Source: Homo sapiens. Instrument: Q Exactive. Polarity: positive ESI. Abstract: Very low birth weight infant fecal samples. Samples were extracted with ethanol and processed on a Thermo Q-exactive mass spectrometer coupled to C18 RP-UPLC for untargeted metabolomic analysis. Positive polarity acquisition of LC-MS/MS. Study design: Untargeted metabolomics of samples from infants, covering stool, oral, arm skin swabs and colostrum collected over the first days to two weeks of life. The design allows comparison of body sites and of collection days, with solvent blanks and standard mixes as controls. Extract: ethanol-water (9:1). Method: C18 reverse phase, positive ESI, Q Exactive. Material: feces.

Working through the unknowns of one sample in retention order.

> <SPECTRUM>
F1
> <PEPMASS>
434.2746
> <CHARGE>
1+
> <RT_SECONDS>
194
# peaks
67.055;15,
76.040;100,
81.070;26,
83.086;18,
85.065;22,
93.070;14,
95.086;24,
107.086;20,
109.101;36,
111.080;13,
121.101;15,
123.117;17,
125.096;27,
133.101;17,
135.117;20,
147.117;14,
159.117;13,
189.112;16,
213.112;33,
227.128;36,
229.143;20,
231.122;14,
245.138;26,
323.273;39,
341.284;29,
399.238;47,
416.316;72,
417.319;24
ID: Neutral losses: H2O + NH3 to 399.238. Fragments with one fitting formula: 159.117 C12H15+, 147.117 C11H15+, 135.117 C10H15+, 133.101 C10H13+, 123.117 C9H15+, 109.101 C8H13+, 107.086 C8H11+, 95.086 C7H11+, 93.070 C7H9+, 83.086 C6H11+, 81.070 C6H9+, 76.040 C2H6NO2+, 67.055 C5H7+. No formula scored well. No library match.

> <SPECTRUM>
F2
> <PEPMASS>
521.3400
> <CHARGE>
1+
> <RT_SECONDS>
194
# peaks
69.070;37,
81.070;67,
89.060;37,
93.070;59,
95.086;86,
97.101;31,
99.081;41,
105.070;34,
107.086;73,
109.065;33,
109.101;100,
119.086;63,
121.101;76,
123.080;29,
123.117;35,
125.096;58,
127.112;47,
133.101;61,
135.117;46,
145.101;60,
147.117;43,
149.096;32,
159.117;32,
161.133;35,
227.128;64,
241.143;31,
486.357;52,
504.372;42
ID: Fragments with one fitting formula: 161.133 C12H17+, 159.117 C12H15+, 147.117 C11H15+, 145.101 C11H13+, 135.117 C10H15+, 133.101 C10H13+, 123.117 C9H15+, 119.086 C9H11+, 109.101 C8H13+, 109.065 C7H9O+, 107.086 C8H11+, 105.070 C8H9+, 97.101 C7H13+, 95.086 C7H11+, 93.070 C7H9+, 89.060 C4H9O2+, 81.070 C6H9+, 69.070 C5H9+. Ranked ion formulas (unconfirmed): C29H49N2O4S+ (91% of fragment height). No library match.

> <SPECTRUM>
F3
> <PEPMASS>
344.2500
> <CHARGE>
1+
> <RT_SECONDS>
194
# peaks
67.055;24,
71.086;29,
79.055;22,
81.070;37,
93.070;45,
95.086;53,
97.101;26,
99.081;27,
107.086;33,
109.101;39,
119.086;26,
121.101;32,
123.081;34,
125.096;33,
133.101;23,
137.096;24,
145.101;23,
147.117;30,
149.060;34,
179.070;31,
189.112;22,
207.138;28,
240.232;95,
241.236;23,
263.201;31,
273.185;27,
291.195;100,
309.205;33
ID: Fragments with one fitting formula: 133.101 C10H13+, 119.086 C9H11+, 109.101 C8H13+, 107.086 C8H11+, 97.101 C7H13+, 95.086 C7H11+, 93.070 C7H9+, 81.070 C6H9+, 79.055 C6H7+, 71.086 C5H11+, 67.055 C5H7+. No formula scored well. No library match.
